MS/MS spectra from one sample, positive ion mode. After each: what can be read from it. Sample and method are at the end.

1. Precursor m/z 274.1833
81.071:61 95.086:100[C7H11+] 98.974:24 119.085:27[C9H11+] 133.101:37[C10H13+] 137.132:28 161.134:61 169.104:93[C10H17S+] 229.125:21[C12H21O2S+ (loss of C2H7N)] 234.951:47
Identity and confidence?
Tentative composition C14H28NO2S+. This scan alone may not settle the call. It comes off at 282 s.

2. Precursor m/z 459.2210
121.100:11 149.097:12[C10H13O+] 165.091:12[C10H13O2+] 207.100:16[C10H16NaO3+] 231.137:19[C15H19O2+] 249.148:11[C15H21O3+] 283.189:100[C14H28NaO4+] 284.193:14 299.152:11 319.147:13
Best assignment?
Likely formula C20H36O10 ([M+Na]+, ion C20H36NaO10+). This scan alone may not settle the call. It comes off at 270 s.

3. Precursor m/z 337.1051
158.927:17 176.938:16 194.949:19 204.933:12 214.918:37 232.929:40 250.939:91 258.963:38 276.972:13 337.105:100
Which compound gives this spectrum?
Composition C18H18NaO5+; not identified further. This ion alone may not settle the call. Some main peaks are unassigned, so the spectrum may be mixed. It comes off at 290 s.

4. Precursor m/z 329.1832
105.034:24[C7H5O+] 127.111:8 144.102:10[C7H14NO2+] 149.059:100[C9H9O2+] 153.072:7 259.120:20 284.073:10 285.098:16 303.115:11 329.182:28[C17H26N2NaO3+ precursor]
Which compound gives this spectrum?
Tentative composition C17H26N2NaO3+. This scan alone may not settle the call. It comes off at 263 s.

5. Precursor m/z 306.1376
76.023:11 118.032:8[C4H8NOS+] 119.086:9[C9H11+] 120.080:9[C8H10N+] 125.096:21[C8H13O+] 135.120:8 149.097:32[C10H13O+] 180.102:100[C10H14NO2+] 181.105:14 200.111:18[C10H18NOS+]
Annotation?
Likely formula C13H23NO5S ([M+H]+, ion C13H24NO5S+). This scan alone may not settle the call. It comes off at 252 s.

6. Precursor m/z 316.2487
77.007:12 85.029:17[C4H5O2+] 98.977:8 99.045:16[C5H7O2+] 105.034:26[C7H5O+] 149.060:100[C9H9O2+] 150.062:12 163.147:6 232.929:6 250.936:22
Which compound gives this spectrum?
Composition C17H34NO4+; not identified further. This scan alone may not settle the call. It comes off at 289 s.

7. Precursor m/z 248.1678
69.072:29 81.071:13[C6H9+] 83.087:19 93.070:24[C7H9+] 95.086:15[C7H11+] 97.065:31[C6H9O+] 107.086:30[C8H11+] 109.100:18[C8H13+] 135.117:100[C10H15+] 153.127:64[C10H17O+ (loss of C2H9NOS)]
What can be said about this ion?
Composition C12H26NO2S+; not identified further. This scan alone may not settle the call. It comes off at 261 s.

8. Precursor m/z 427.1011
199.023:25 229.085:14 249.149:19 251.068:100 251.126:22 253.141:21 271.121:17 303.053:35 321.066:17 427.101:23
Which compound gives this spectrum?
Composition C20H20NaO9+; not identified further. This ion alone may not settle the call. It comes off at 238 s.

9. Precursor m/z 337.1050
85.029:100[C4H5O2+] 93.070:8[C7H9+] 107.086:10[C8H11+] 144.101:11 149.132:18 157.049:10 250.940:14 258.963:14 279.159:32 337.104:34[C18H18NaO5+ precursor]
Which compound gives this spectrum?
[M+Na]+ of C18H18O5; best candidate, uncertain: Diethylene glycol dibenzoate, O=C(OCCOCCOC(=O)c1ccccc1)c1ccccc1. This ion alone may not settle the call. It comes off at 269 s.

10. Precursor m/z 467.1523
209.117:16[C12H17O3+] 210.122:8 211.122:8 255.211:7 273.221:5 291.120:100[C14H20NaO5+] 292.123:23 337.251:10 412.283:10 467.153:19[C20H28NaO11+ precursor]
Identity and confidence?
Likely formula C20H28O11 ([M+Na]+, ion C20H28NaO11+). It comes off at 285 s.
Ranked candidates for C20H28O11 [M+Na]+: CC12CCC(C(=O)OC3OC(C(=O)O)C(O)C(O)C3O)C(CCC(=O)O)C1CCC2=O, p=0.23; none of these, p=0.77

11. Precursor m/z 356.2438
85.030:15 93.070:29[C7H9+] 95.086:15[C7H11+] 107.085:31[C8H11+] 109.102:24 135.117:96[C10H15+] 144.101:24[C7H14NO2+] 153.128:31 189.055:18[C11H9O3+] 356.244:100[C19H34NO5+ precursor]
Best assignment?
Likely formula C19H33NO5 ([M+H]+, ion C19H34NO5+). This scan alone may not settle the call. It comes off at 257 s.

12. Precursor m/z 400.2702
119.086:11[C9H11+] 121.101:42[C9H13+] 133.102:13[C10H13+] 135.117:11[C10H15+] 144.102:19[C7H14NO2+] 161.133:80[C12H17+] 179.142:11[C12H19O+] 197.155:22[C12H21O2+] 229.086:16 400.271:100[C21H38NO6+ precursor]
What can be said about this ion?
Tentatively the lipid CAR 14:2;O2 (C21H37NO6, [M+H]+). It comes off at 238 s.

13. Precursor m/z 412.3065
105.070:5[C8H9+] 147.116:6 171.116:8[C13H15+] 185.134:6 281.226:8[C21H29+] 323.237:7[C23H31O+ (loss of H11NO4)] 341.249:100[C23H33O2+ (loss of H9NO3)] 342.249:23 359.260:9[C23H35O3+ (loss of 2 H2O + NH3)] 410.302:7
Annotation?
Likely Norcholic acid, CC(CC(=O)O)C1CCC2C3C(O)CC4CC(O)CCC4(C)C3CC(O)C12C or a close isomer (C23H38O5, [M+NH4]+). Class: Steroids and steroid derivatives. This scan alone may not settle the call. It comes off at 291 s.
Ranked candidates for C23H38O5 [M+NH4]+: Norcholic acid, CC(CC(=O)O)C1CCC2C3C(O)CC4CC(O)CCC4(C)C3CC(O)C12C, p=0.43; CC(CCC(=O)O)C1CCC2C1C(O)CC1C2C(O)CC2CC(O)CCC21C, p=0.07; CC(CCC(=O)O)C1CCC2C3C(O)CC4CC(O)CCC4C3CC(O)C12C, p=0.04; Noravicholic acid, CC(CC(=O)O)C1C(O)CC2C3C(O)CC4CC(O)CCC4(C)C3CCC21C, p=0.04; CC(CCC(=O)O)C1C(O)CC2C1CCC1C2C(O)CC2CC(O)CCC21C, p=0.03; none of these, p=0.39

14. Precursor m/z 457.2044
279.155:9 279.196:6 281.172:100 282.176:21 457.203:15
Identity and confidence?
Reads as metal adduct ion. It comes off at 241 s.

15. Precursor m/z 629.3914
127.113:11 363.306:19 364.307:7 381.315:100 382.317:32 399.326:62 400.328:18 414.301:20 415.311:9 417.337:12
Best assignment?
Composition C33H57O11+; not identified further. This scan alone may not settle the call. It comes off at 289 s.

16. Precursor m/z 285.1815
84.046:25 105.070:6[C8H9+] 129.067:6 130.050:100[C5H8NO3+] 131.083:7 139.111:8[C9H15O+] 147.078:21 159.117:6[C12H15+] 180.085:6 191.106:8[C12H15O2+ (loss of C2H10N2O2)]
What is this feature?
Composition C14H25N2O4+; not identified further. This scan alone may not settle the call. It comes off at 244 s.

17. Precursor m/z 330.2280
85.029:33[C4H5O2+] 105.034:24[C7H5O+] 109.100:8 127.112:23[C8H15O+] 144.102:25[C7H14NO2+] 145.051:5 149.060:100[C9H9O2+] 150.066:5 162.114:8 330.229:75[C17H32NO5+ precursor]
What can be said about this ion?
Composition C17H32NO5+; not identified further. It comes off at 260 s.

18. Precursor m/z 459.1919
98.976:5 162.114:15 265.146:16[C18H19NO+•] 283.159:81 284.160:9 301.168:100[C21H21N2+] 302.174:14 314.165:5 319.179:18[C21H23N2O+] 361.194:5
Best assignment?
Tentative composition C27H27N2O5+. It comes off at 303 s.

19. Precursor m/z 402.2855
81.071:18 85.028:11[C4H5O2+] 95.086:24[C7H11+] 107.084:14 137.132:30[C10H17+] 144.102:27[C7H14NO2+] 155.143:55[C10H19O+] 163.149:23[C12H19+] 325.201:11[C18H29O5+ (loss of C3H11NO)] 402.286:100[C21H40NO6+ precursor]
Identity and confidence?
Likely formula C21H39NO6 ([M+H]+, ion C21H40NO6+). It comes off at 273 s.

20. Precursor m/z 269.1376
135.046:5 139.039:11[C7H7O3+] 153.055:28[C8H9O3+] 209.117:100[C12H17O3+ (loss of C2H4O2)] 210.119:16
Which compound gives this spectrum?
[M+H]+ of C14H20O5; best candidate, uncertain: CCCCCc1oc(CCC(=O)O)c(C(=O)O)c1C. It comes off at 283 s.
Ranked candidates for C14H20O5 [M+H]+: CCCCCc1oc(CCC(=O)O)c(C(=O)O)c1C, p=0.62; none of these, p=0.38

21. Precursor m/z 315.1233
84.961:6 98.974:4 98.989:5 105.034:46[C7H5O+ benzoyl] 149.059:100[C9H9O2+ (piece *CCOC(=O)c1ccccc1)] 150.064:12 158.928:7 176.938:9 232.926:6 250.936:11
Identity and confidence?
Likely Diethylene glycol dibenzoate, O=C(OCCOCCOC(=O)c1ccccc1)c1ccccc1 (C18H18O5, [M+H]+). This scan alone may not settle the call. It comes off at 304 s.
Ranked candidates for C18H18O5 [M+H]+: Diethylene glycol dibenzoate, O=C(OCCOCCOC(=O)c1ccccc1)c1ccccc1, p=0.83; none of these, p=0.17

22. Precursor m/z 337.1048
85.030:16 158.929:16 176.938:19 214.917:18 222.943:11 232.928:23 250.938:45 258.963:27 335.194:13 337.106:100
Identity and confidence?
Composition C18H18NaO5+; not identified further. This ion alone may not settle the call. Some main peaks are unassigned, so the spectrum may be mixed. It comes off at 287 s.

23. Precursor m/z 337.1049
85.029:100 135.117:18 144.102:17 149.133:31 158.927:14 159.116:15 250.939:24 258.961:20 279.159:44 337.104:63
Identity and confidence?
Tentative composition C18H18NaO5+. This ion alone may not settle the call. It comes off at 271 s.

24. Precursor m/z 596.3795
126.055:36[C6H8NO2+] 138.055:96[C7H8NO2+] 144.065:28[C6H10NO3+] 168.066:56[C8H10NO3+] 186.076:58[C8H12NO4+] 204.087:100[C8H14NO5+] 377.163:46 395.173:21 535.184:83 593.330:24
Which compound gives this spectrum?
Likely formula C32H53NO9 ([M+H]+, ion C32H54NO9+). Class: Steroids and steroid derivatives. It comes off at 278 s.
Ranked candidates for C32H53NO9 [M+H]+: CC(=O)NC1C(OC2CC3C4CCC(C(C)CCC(=O)O)C4(C)CCC3C3(C)CCC(O)CC23)OC(CO)C(O)C1O, p=0.11; CC(=O)NC1C(OC2CCC3(C)C(C2)CC(O)C2C3CCC3(C)C(C(C)CCC(=O)O)CCC23)OC(CO)C(O)C1O, p=0.11; CC(=O)NC1C(OC2CCC3(C)C(CCC4C3CC(O)C3(C)C(C(C)CCC(=O)O)CCC43)C2)OC(CO)C(O)C1O, p=0.06; CC(=O)NC1C(OC2CC3CC(O)CCC3(C)C3CCC4(C)C(C(C)CCC(=O)O)CCC4C23)OC(CO)C(O)C1O, p=0.05; none of these, p=0.67

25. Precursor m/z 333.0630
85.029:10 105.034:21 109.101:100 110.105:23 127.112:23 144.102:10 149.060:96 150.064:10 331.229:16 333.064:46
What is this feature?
Reads as inorganic or metal-containing ion. This scan alone may not settle the call. It comes off at 234 s.

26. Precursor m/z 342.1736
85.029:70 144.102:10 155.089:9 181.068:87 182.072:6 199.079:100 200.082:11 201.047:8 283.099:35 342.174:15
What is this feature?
Neutral losses: C3H9N to 283.099. Candidate ion formulas, none certain: C17H28NO4S+ (77% of fragment height). If right, neutral C17H27NO4S, [M+H]+. Assuming C17H28NO4S+: main product ions: 283.099 C14H19O4S+, 199.079 C10H15O2S+, 181.068 C10H13OS+, 155.089 C9H15S+, 144.102 C7H14NO2+, 85.029 C4H5O2+. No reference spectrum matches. It comes off at 273 s.

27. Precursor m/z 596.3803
126.055:32[C6H8NO2+] 135.116:5[C10H15+] 138.055:83[C7H8NO2+] 139.058:8 144.065:25[C6H10NO3+] 168.066:49[C8H10NO3+] 186.076:55[C8H12NO4+] 204.087:100[C8H14NO5+] 205.089:8 357.279:17[C24H37O2+]
Identity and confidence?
Tentatively CC(=O)NC1C(OC2CC3C4CCC(C(C)CCC(=O)O)C4(C)CCC3C3(C)CCC(O)CC23)OC(CO)C(O)C1O or a related isomer (C32H53NO9, [M+H]+). Class: Steroids and steroid derivatives. It comes off at 275 s.
Ranked candidates for C32H53NO9 [M+H]+: CC(=O)NC1C(OC2CC3C4CCC(C(C)CCC(=O)O)C4(C)CCC3C3(C)CCC(O)CC23)OC(CO)C(O)C1O, p=0.11; CC(=O)NC1C(OC2CCC3(C)C(C2)CC(O)C2C3CCC3(C)C(C(C)CCC(=O)O)CCC23)OC(CO)C(O)C1O, p=0.08; CC(=O)NC1C(OC2CC3CC(O)CCC3(C)C3CCC4(C)C(C(C)CCC(=O)O)CCC4C23)OC(CO)C(O)C1O, p=0.05; CC(=O)NC1C(OC2CCC3(C)C(CCC4C3CC(O)C3(C)C(C(C)CCC(=O)O)CCC43)C2)OC(CO)C(O)C1O, p=0.05; CC(=O)NC1C(OC2CCC3(C)C(C2)C(O)CC2C4CCC(C(C)CCC(=O)O)C4(C)CCC23)OC(CO)C(O)C1O, p=0.04; none of these, p=0.67

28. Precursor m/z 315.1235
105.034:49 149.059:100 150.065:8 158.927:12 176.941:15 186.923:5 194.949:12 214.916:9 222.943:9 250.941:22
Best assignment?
Candidate ion formulas, none certain: C18H19O5+ (35% of fragment height). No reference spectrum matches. It comes off at 336 s.

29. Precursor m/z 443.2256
163.000:6 199.022:12[C6H8NaO6+] 217.034:5[C8H9O7+] 267.193:100[C14H28NaO3+] 268.196:15
What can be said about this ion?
Likely formula C20H36O9 ([M+Na]+, ion C20H36NaO9+). It comes off at 300 s.

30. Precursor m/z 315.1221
84.961:5 105.033:29[C7H5O+ benzoyl] 149.059:100[C9H9O2+ (piece *CCOC(=O)c1ccccc1)] 150.061:12 158.929:7 222.938:4 232.924:5 250.938:9
Identity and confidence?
Likely Diethylene glycol dibenzoate, O=C(OCCOCCOC(=O)c1ccccc1)c1ccccc1 (C18H18O5, [M+H]+). This scan alone may not settle the call. It comes off at 306 s.
Ranked candidates for C18H18O5 [M+H]+: Diethylene glycol dibenzoate, O=C(OCCOCCOC(=O)c1ccccc1)c1ccccc1, p=0.83; none of these, p=0.17

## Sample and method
Organism: Homo sapiens
MS platform: impact
Preparation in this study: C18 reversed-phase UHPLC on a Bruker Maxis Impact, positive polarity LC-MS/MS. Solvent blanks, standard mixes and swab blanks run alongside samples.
Material: Urine
Method: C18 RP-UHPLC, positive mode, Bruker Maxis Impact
Clinical group: non-type 1 diabetes
Project: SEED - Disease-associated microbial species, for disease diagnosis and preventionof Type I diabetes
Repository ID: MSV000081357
